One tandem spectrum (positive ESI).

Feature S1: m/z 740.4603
main peaks	89.059 [C4H9O2+ (*CCOCCO)], 133.085 [C6H13O3+ (*CCOCCOCCO)], 177.111 [C8H17O4+ (*CCOCCOCCOCCO)]
other peaks	69.069 [C5H9+], 81.033 [C5H5O+], 83.046, 86.095, 87.044 [C4H7O2+], 91.078, 97.063 [C6H9O+], 107.048, 119.082, 125.057, 133.064, 153.091 [C9H13O2+], 157.086 [C8H13O3+], 169.085 [C9H13O3+], 175.096, 195.121, 221.138 [C10H21O5+ (*CCOCCOCCOCCOCCO)], 223.137, 263.151, 271.163, 273.165 [C21H21+], 290.165, 306.850, 309.193, 343.867, 378.237, 378.733, 403.247, 431.250 [C18H39O11+], 692.005, 698.894, 715.954, 740.455 [precursor]
ID: [M+NH4]+ of C32H66O17, probably HO-PEG16-OH, OCCOCCOCCOCCOCCOCCOCCOCCOCCOCCOCCOCCOCCOCCOCCOCCO. RT = 605 s.
Candidates for C32H66O17 [M+NH4]+, with the chance of each: HO-PEG16-OH, OCCOCCOCCOCCOCCOCCOCCOCCOCCOCCOCCOCCOCCOCCOCCOCCO: 79%; none of these: 21%

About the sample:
Organism: Mus musculus
Instrument: 6545 Q-TOF LC/MS
Extract: chloroform-methanol-water (1:3:1)
Treatment: LPS-induced ARDS, no EV
Health: ARDS model
Latitude and longitude as deposited: 40.00 N, 83.02 W
Material: bronchoalveolar lavage fluid
Dataset: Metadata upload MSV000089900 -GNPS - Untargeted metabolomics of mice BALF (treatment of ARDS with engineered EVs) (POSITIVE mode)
